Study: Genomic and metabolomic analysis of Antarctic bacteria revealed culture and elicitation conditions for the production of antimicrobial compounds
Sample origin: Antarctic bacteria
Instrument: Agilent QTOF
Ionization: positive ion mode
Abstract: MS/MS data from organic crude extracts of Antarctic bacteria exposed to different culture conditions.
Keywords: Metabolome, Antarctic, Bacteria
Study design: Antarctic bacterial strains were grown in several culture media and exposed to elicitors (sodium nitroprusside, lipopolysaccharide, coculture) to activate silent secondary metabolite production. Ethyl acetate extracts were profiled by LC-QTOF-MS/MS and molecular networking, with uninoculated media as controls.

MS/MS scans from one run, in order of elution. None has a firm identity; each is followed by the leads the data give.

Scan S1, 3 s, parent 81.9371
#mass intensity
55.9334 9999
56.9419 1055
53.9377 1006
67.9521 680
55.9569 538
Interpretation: Likely inorganic or metal-containing ion. Confidence 0.80.

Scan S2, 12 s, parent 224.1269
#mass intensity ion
77.0382 9999 C6H5+
51.0218 8398 C4H3+
91.0566 6816
58.0653 3073 C3H8N+
68.0521 2590
55.0169 1332 C3H3O+
58.9628 1141
115.0581 806
82.9345 312
Interpretation: Composition C12H18NO3+; not identified further. A better scan would help confirm this. Confidence 0.98.

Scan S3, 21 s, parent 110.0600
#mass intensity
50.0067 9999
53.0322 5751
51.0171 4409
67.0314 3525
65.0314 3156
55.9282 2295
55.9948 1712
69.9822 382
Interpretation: Composition C6H8NO+; not identified further. A better scan would help confirm this. Some main peaks are unassigned, so the spectrum may be mixed.

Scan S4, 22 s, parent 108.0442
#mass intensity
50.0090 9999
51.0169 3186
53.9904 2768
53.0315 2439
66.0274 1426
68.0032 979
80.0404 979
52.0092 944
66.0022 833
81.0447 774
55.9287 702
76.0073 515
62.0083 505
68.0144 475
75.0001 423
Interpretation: Tentative composition C6H6NO+. A better scan would help confirm this. Some main peaks are unassigned, so the spectrum may be mixed.

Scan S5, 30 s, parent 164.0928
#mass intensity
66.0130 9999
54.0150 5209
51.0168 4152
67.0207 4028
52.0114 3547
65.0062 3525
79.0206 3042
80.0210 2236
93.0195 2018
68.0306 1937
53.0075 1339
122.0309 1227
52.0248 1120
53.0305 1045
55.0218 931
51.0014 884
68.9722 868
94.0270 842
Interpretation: Composition C7H10N5+; not identified further. A better scan would help confirm this. Some main peaks are unassigned, so the spectrum may be mixed.

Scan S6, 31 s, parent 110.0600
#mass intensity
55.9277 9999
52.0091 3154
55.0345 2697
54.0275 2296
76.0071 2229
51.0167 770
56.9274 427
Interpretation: Composition C6H8NO+; not identified further. Some main peaks are unassigned, so the spectrum may be mixed.

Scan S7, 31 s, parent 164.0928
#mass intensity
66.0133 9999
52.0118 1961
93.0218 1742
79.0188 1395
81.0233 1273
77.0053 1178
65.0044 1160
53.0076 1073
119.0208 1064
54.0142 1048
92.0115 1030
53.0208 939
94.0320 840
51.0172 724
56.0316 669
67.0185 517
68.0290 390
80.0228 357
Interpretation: Tentative composition C7H10N5+. A better scan would help confirm this. Some main peaks are unassigned, so the spectrum may be mixed.

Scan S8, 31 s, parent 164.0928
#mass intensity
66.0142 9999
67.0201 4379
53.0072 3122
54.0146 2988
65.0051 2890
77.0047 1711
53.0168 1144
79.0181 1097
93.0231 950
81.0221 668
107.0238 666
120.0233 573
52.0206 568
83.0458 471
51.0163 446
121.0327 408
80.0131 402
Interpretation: Composition C7H10N5+; not identified further. A better scan would help confirm this. Some main peaks are unassigned, so the spectrum may be mixed.
